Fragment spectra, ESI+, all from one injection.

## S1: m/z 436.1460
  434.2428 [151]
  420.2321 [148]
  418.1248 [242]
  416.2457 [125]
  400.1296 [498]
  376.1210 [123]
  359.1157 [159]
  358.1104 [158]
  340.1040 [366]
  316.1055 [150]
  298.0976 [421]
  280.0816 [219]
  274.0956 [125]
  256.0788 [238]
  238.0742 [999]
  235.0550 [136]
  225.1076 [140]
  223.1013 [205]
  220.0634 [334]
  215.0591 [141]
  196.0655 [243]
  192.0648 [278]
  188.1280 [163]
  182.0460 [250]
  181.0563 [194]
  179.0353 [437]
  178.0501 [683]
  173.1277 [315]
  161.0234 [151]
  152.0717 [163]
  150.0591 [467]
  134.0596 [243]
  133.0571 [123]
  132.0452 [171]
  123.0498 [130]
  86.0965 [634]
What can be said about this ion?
Small ions: 152.0717 C8H10NO2+, 86.0965 C5H12N+. No formula scored well. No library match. Retention 160 s.

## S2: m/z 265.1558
  265.1560 [410] <C14H21N2O3+ precursor>
  220.0953 [106]
  215.1079 [61]
  208.0506 [50]
  207.0990 [59]
  207.0557 [50]
  202.1107 [99]
  196.1110 [48]
  192.0726 [53]
  188.0857 [45]
  185.0765 [104]
  170.1159 [65]
  166.0875 [854] <C9H12NO2+ (loss of C5H9NO)>
  164.0656 [68]
  163.0856 [53] <C9H11N2O+ (loss of C5H10O2)>
  160.9902 [61]
  157.0960 [45]
  157.0741 [45]
  155.0587 [67]
  153.0208 [72]
  144.1103 [64]
  130.0500 [57] <C5H8NO3+ (loss of C9H13N)>
  129.0922 [49] <C7H13O2+ (loss of C7H8N2O)>
  123.1145 [55]
  121.0849 [271]
  120.0820 [999] <C8H10N+ (loss of C6H11NO3)>
  117.0716 [154]
  116.0712 [271] <C5H10NO2+ (loss of C9H11NO)>
  116.0496 [68] <C8H6N+ (loss of C6H15NO3)>
  115.0362 [48]
  111.0807 [48] <C7H11O+ (loss of C7H10N2O2)>
  106.0528 [55]
  104.0579 [45]
  103.0533 [145] <C8H7+ (loss of C6H14N2O3)>
  91.0534 [63] <C7H7+ (loss of C7H14N2O3)>
  87.0410 [86]
What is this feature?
Ion C14H21N2O3+, likely [M+H]+ of C14H20N2O3; structure open. Retention 160 s.
Chance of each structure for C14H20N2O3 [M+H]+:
  2-(5-aminopentanoylamino)-3-phenylpropanoic acid, NCCCCC(=O)NC(Cc1ccccc1)C(=O)O (31%)
  2-(4-aminopentanoylamino)-3-phenylpropanoic acid, CC(N)CCC(=O)NC(Cc1ccccc1)C(=O)O (4%)
  Phenamide, CC(C)(N)CC(=O)NC(Cc1ccccc1)C(=O)O (3%)
  not listed (62%)

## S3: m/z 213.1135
  213.1136 [133] <C11H17O4+ precursor>
  199.1366 [28]
  196.1049 [29]
  195.1037 [250]
  195.0643 [39]
  192.0524 [27]
  183.0622 [38]
  181.0838 [44]
  179.0662 [27]
  176.1439 [37]
  176.0299 [32]
  168.9826 [29]
  168.0774 [53]
  168.0327 [29]
  167.0719 [999] <C9H11O3+ (loss of C2H6O)>
  167.0296 [34]
  163.0751 [412] <C10H11O2+ (loss of CH6O2)>
  154.0617 [32]
  151.0398 [44] <C8H7O3+ (loss of C3H10O)>
  150.0642 [56]
  135.1312 [37]
  135.0811 [174] <C9H11O+ (loss of C2H6O3)>
  128.0684 [30]
  127.0500 [31]
  123.0859 [31]
  123.0462 [103]
  115.0564 [39]
  107.0504 [289] <C7H7O+ (loss of C4H10O3)>
  106.0407 [37]
  105.0704 [42] <C8H9+ (loss of C3H8O4)>
  103.0554 [69] <C8H7+ (loss of C3H10O4)>
  103.0103 [48]
  92.0122 [34]
  81.0694 [63] <C6H9+ (loss of C5H8O4)>
  79.0556 [75] <C6H7+ (loss of C5H10O4)>
  77.0397 [44] <C6H5+ (loss of C5H12O4)>
Best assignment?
Tentatively 4-(3-hydroxypropyl)-2,6-dimethoxyphenol, COc1cc(CCCO)cc(OC)c1O (C11H16O4, [M+H]+). Retention 161 s.
Chance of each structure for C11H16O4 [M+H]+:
  4-(3-hydroxypropyl)-2,6-dimethoxyphenol, COc1cc(CCCO)cc(OC)c1O (64%)
  not listed (36%)

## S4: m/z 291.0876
  291.0890 [51] <C15H15O6+ precursor>
  273.0866 [64]
  272.1816 [90]
  256.1524 [75]
  250.2745 [50]
  244.1578 [70]
  228.0358 [50]
  226.0959 [52]
  225.0687 [54]
  211.1623 [51]
  207.0669 [156] <C11H11O4+ (loss of C4H4O2)>
  181.1234 [67]
  177.0619 [51]
  176.9915 [56]
  176.0619 [157] <C14H8+•>
  171.1038 [70]
  170.0983 [79]
  165.0546 [198] <C9H9O3+ (loss of C6H6O3)>
  164.0422 [62]
  147.0473 [95]
  143.1190 [60]
  140.0444 [81]
  139.0405 [999]
  135.0113 [61]
  134.0947 [101]
  130.0498 [79]
  123.0444 [683] <C7H7O2+ (loss of C8H8O4)>
  120.0584 [50]
  119.0495 [157] <C8H7O+ (loss of C7H8O5)>
  116.0638 [55]
  114.0185 [156]
  111.0442 [137] <C6H7O2+ (loss of C9H8O4)>
  100.1118 [60]
  86.0997 [102]
  83.0869 [52]
  81.0724 [57]
Annotation?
Ion formula C15H15O6+; adduct and structure open. Class: Flavonoids. Retention 161 s.
Chance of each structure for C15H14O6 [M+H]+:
  epicatechin, Oc1cc(O)c2c(c1)OC(c1ccc(O)c(O)c1)C(O)C2 (26%)
  3`,4,4`,5,7-Pentahydroxyflavan, Oc1cc(O)c2c(c1)OC(c1ccc(O)c(O)c1)CC2O (3%)
  not listed (71%)

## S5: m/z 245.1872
  245.1833 [128]
  228.1581 [45] <C12H22NO3+ (loss of NH3)>
  227.1234 [37]
  212.1432 [43]
  211.1331 [118]
  208.0945 [28]
  199.1853 [45]
  193.1241 [123]
  193.0874 [30]
  191.1046 [36]
  169.1267 [37]
  167.0787 [28]
  154.0533 [30]
  153.0887 [83]
  151.1168 [37]
  151.0891 [38]
  140.0788 [28]
  136.0833 [31]
  135.0835 [69]
  135.0415 [33]
  132.1045 [74]
  132.0337 [38]
  121.0323 [35]
  109.0636 [66]
  101.0649 [32]
  99.0441 [68] <C5H7O2+ (loss of C7H18N2O)>
  96.9961 [28]
  95.0497 [180] <C6H7O+ (loss of C6H18N2O2)>
  93.0664 [45] <C2H9N2O2+ (loss of C10H16O)>
  92.0230 [27]
  87.0997 [126]
  86.0965 [999] <C5H12N+ (loss of C7H13NO3)>
  86.0216 [54]
  81.0693 [29]
  81.0098 [37]
  79.0541 [46] <C6H7+ (loss of C6H18N2O3)>
What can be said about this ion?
[M+H]+ of C12H24N2O3; a weak lead is Leucylleucine, CC(C)CC(N)C(=O)NC(CC(C)C)C(=O)O or something close to it. Class: Carboxylic acids and derivatives. Retention 163 s.
Chance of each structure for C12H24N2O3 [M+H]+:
  Leucylleucine, CC(C)CC(N)C(=O)NC(CC(C)C)C(=O)O (22%)
  H-Leu-Ile-OH, CCC(C)C(NC(=O)C(N)CC(C)C)C(=O)O (10%)
  not listed (68%)

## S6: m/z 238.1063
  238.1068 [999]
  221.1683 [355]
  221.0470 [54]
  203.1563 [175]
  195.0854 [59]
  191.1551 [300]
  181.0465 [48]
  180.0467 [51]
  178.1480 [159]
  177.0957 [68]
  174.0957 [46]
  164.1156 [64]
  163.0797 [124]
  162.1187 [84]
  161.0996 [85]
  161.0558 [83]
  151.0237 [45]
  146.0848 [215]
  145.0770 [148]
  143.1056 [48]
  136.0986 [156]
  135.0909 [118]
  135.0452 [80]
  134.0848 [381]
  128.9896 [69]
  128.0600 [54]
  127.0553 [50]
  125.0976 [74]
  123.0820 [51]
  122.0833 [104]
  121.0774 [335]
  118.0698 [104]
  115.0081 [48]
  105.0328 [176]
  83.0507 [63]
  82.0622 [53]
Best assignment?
Ion formula probably C12H16NO4+. This scan alone may not settle the call. Much of the strong signal is not assigned to this ion. Retention 166 s.

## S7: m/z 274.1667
  274.1682 [214] <C13H24NO5+ precursor>
  256.1527 [73]
  241.1477 [59]
  237.1450 [68]
  223.1326 [82]
  215.1327 [50]
  203.0763 [60]
  198.2330 [56]
  195.1484 [55]
  191.0928 [88] <C8H15O5+ (loss of C5H9N)>
  188.0647 [60]
  161.0647 [149]
  160.0623 [999]
  159.8539 [54]
  156.0801 [66] <C11H10N+ (loss of C2H14O5)>
  153.0905 [55] <C9H13O2+ (loss of C4H11NO3)>
  149.0638 [49]
  143.0519 [60]
  142.1208 [68]
  142.0510 [588] <C6H8NO3+ (loss of C7H16O2)>
  140.1088 [49]
  140.0701 [52] <C7H10NO2+ (loss of C6H14O3)>
  139.1118 [54] <C9H15O+ (loss of C4H9NO4)>
  116.0701 [77] <C5H10NO2+ (loss of C8H14O3)>
  115.0538 [124] <C9H7+ (loss of C4H17NO5)>
  114.0871 [54]
  114.0550 [960] <C5H8NO2+ (loss of C8H16O3)>
  111.0871 [54]
  109.0655 [55] <C7H9O+ (loss of C6H15NO4)>
  95.0868 [77] <C7H11+ (loss of C6H13NO5)>
  90.0545 [69] <C3H8NO2+ (loss of C10H16O3)>
  89.9040 [76]
  87.0432 [232] <C4H7O2+ (loss of C9H17NO3)>
  86.0576 [61]
  81.0690 [88] <C6H9+ (loss of C7H15NO5)>
  79.0546 [68] <C6H7+ (loss of C7H17NO5)>
Annotation?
Ion C13H24NO5+, likely [M+H]+ of C13H23NO5; structure open. Class: Carboxylic acids and derivatives. Retention 167 s.
Chance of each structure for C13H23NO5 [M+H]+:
  CCCCCC(=O)CC(NCCCC(=O)O)C(=O)O (in silico) (21%)
  not listed (79%)

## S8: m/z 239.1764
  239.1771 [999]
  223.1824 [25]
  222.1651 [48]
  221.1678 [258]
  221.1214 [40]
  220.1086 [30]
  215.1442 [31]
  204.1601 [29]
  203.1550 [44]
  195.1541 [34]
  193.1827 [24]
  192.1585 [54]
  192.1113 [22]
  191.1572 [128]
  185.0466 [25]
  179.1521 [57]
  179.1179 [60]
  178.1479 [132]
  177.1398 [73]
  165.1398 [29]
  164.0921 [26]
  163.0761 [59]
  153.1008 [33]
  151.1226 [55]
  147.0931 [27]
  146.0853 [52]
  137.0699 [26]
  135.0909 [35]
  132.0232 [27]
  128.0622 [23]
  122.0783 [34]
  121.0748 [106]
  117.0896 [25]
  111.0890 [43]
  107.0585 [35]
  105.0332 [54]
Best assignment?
Ion formula probably C13H23N2O2+. Retention 167 s.

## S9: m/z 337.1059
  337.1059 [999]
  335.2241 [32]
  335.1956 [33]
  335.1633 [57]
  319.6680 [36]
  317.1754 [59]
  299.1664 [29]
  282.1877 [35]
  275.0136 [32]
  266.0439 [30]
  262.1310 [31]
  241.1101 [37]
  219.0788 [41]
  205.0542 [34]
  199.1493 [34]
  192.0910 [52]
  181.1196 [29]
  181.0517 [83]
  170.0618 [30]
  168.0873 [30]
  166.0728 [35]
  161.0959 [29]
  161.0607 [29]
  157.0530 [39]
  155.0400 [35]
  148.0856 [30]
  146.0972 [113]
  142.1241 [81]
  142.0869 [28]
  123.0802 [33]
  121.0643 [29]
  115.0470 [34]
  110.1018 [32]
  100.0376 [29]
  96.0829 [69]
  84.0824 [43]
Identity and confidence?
Small ions: 146.0972 C10H12N+, 142.1241 C8H16NO+. No formula scored well. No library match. Retention 168 s.

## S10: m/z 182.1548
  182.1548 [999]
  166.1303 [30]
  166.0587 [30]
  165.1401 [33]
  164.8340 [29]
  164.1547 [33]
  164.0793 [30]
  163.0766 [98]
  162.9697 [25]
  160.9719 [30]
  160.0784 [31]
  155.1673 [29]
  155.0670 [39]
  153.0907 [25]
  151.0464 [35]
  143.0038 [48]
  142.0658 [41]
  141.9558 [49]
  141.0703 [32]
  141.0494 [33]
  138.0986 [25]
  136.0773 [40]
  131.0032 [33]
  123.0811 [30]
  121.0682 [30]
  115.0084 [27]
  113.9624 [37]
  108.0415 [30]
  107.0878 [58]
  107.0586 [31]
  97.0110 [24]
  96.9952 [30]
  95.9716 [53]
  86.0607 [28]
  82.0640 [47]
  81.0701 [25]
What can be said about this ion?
Ion formula probably C11H20NO+. Retention 169 s.

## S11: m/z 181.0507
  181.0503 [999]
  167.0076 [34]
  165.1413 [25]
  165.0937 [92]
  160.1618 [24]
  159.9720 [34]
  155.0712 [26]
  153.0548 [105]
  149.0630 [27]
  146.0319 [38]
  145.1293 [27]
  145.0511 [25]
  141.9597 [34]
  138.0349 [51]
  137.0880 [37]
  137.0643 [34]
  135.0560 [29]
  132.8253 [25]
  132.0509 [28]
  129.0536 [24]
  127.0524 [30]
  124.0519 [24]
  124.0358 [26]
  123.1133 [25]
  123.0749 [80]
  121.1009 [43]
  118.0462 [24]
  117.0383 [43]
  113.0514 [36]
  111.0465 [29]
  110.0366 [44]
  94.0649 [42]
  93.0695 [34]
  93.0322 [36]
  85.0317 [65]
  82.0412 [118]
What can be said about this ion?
Ion formula probably C9H9O4+. Retention 171 s.

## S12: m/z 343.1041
  343.1081 [54]
  341.2090 [101]
  341.1776 [49]
  325.0949 [77]
  297.1881 [34]
  295.1366 [57]
  199.0629 [60]
  182.0532 [96]
  181.0511 [999] <C9H9O4+ (loss of C6H10O5)>
  167.0729 [33]
  165.0739 [47]
  163.0770 [414]
  155.0739 [64]
  153.0558 [88] <C8H9O3+ (loss of C7H10O6)>
  145.0718 [48]
  140.0471 [68]
  138.0347 [36]
  137.0600 [108] <C8H9O2+>
  135.0822 [30]
  133.0773 [33]
  125.0244 [38]
  123.0081 [30]
  121.1031 [33]
  120.0802 [32]
  109.0302 [101]
  107.0839 [40]
  105.0334 [196] <C7H5O+>
  99.0460 [49]
  97.0284 [56] <C5H5O2+>
  95.0495 [62] <C6H7O+>
  94.0399 [37]
  93.0343 [55] <C6H5O+>
  86.0960 [37]
  85.0281 [36]
  83.0479 [36]
  77.0371 [30]
Best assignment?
Ion C15H19O9+, likely [M+H-H2O]+ of C15H20O10; structure open. This scan alone may not settle the call. Retention 171 s.
Chance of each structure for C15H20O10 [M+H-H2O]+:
  COc1cc(C(=O)OCC2OC(O)C(O)C(O)C2O)cc(OC)c1O (30%)
  Benzoic acid + 1O, 2MeO, O-Hex, COc1cc(C(=O)OC2OC(CO)C(O)C(O)C2O)cc(OC)c1O (6%)
  not listed (64%)

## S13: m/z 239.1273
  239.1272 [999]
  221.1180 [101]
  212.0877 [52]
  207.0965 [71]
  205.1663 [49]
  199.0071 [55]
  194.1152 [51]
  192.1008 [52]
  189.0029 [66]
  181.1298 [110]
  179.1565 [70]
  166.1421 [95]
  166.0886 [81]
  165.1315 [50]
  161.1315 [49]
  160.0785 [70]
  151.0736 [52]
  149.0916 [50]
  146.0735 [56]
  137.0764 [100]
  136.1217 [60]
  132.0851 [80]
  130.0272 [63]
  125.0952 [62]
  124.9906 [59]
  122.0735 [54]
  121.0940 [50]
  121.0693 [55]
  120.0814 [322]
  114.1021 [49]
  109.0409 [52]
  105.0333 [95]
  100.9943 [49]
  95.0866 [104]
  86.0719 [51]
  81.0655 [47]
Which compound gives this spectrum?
Small ions: 120.0814 C8H10N+, 114.1021 C5H12N3+, 95.0866 C7H11+. No formula scored well. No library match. Retention 172 s.

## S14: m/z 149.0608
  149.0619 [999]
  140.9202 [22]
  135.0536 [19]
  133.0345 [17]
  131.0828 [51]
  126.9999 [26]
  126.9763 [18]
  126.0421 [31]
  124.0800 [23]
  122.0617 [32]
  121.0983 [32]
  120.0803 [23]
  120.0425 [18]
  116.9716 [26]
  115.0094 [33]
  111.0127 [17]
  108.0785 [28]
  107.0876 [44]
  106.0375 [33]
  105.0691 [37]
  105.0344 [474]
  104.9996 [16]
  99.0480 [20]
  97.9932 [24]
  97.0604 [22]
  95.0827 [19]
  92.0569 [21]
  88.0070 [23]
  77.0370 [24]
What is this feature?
Tentative formulas, best first: C9H9O2+ (score 0.19, explains 23%). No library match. Retention 172 s.

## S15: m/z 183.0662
  183.0652 [407] <C9H11O4+ precursor>
  170.0612 [80]
  169.0520 [79]
  167.1060 [39]
  165.0909 [67]
  164.1507 [32]
  156.0758 [56]
  155.0718 [682]
  154.0878 [39]
  154.0635 [97]
  153.0568 [350]
  142.0624 [32]
  141.0896 [27]
  141.0743 [32]
  140.0474 [238] <C7H8O3+•>
  139.0421 [26]
  136.1172 [30]
  136.0751 [69]
  129.0685 [28]
  125.0590 [155] <C7H9O2+ (loss of C2H2O2)>
  125.0227 [49] <C6H5O3+ (loss of C3H6O)>
  124.0490 [96]
  123.8904 [41]
  123.0834 [56]
  123.0447 [999] <C7H7O2+ (loss of C2H4O2)>
  107.0876 [27]
  105.0468 [32]
  97.9691 [47]
  97.0329 [26]
  96.0537 [82]
  95.0883 [51]
  95.0496 [486] <C6H7O+ (loss of C3H4O3)>
  84.9583 [33]
  83.0407 [27]
  81.0710 [28]
  77.0396 [134] <C6H5+ (loss of C3H6O4)>
What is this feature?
Tentatively Syringaldehyde, COc1cc(C=O)cc(OC)c1O (C9H10O4, [M+H]+). This scan alone may not settle the call. Retention 173 s.
Chance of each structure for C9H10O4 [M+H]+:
  Syringaldehyde, COc1cc(C=O)cc(OC)c1O (64%)
  not listed (36%)

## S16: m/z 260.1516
  260.1520 [999] <C13H18N5O+ precursor>
  245.1418 [81]
  242.1359 [38]
  227.1277 [76]
  207.1381 [80] <C11H17N3O+•>
  202.0841 [23]
  189.1142 [69] <C10H13N4+ (loss of C3H5NO)>
  189.0659 [65] <C8H7N5O+•>
  188.0570 [70] <C8H6N5O+ (loss of C5H12)>
  186.0802 [45] <C11H10N2O+•>
  183.1017 [24]
  181.0829 [22]
  173.0702 [27] <C10H9N2O+ (loss of C3H9N3)>
  172.0629 [169] <C8H6N5+ (loss of C5H12O)>
  161.0991 [24]
  161.0658 [21]
  161.0434 [23]
  160.1337 [26]
  160.0609 [368] <C7H6N5+ (loss of C6H12O)>
  149.0975 [27] <C10H13O+ (loss of C3H5N5)>
  146.0849 [21]
  145.0508 [61] <C7H5N4+ (loss of C6H13NO)>
  143.1083 [110]
  133.1010 [26] <C10H13+ (loss of C3H5N5O)>
  133.0648 [23] <C9H9O+ (loss of C4H9N5)>
  132.0712 [28]
  127.1134 [25]
  125.0956 [94] <C8H13O+ (loss of C5H5N5)>
  119.0356 [28] <C5H3N4+ (loss of C8H15NO)>
  113.0375 [20] <C9H5+ (loss of C4H13N5O)>
  105.0711 [28] <C8H9+ (loss of C5H9N5O)>
  97.1012 [38] <C7H13+ (loss of C6H5N5O)>
  95.0872 [26]
  83.0851 [25] <C6H11+ (loss of C7H7N5O)>
  81.0677 [19]
  79.0559 [24]
What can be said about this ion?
Tentatively 1,N6-Hydroxy-epoxyoctenal-adenine, CCCCCC(O)c1cnc2c3[nH]cnc3ncn12 (C13H17N5O, [M+H]+). Class: Imidazopyrimidines. Retention 174 s.
Chance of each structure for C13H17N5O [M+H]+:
  1,N6-Hydroxy-epoxyoctenal-adenine, CCCCCC(O)c1cnc2c3[nH]cnc3ncn12 (58%)
  not listed (42%)

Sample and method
Organism or sample type: Homo sapiens
Acquired on: maXis
Recent antibiotic use: <1 week
Material: stool
Extract: ethanol extraction
Project: CMI - UVA Fecal Metabolomics 10.11.2018
Keywords: CMI, GNPS, Fecal, Metabolomics
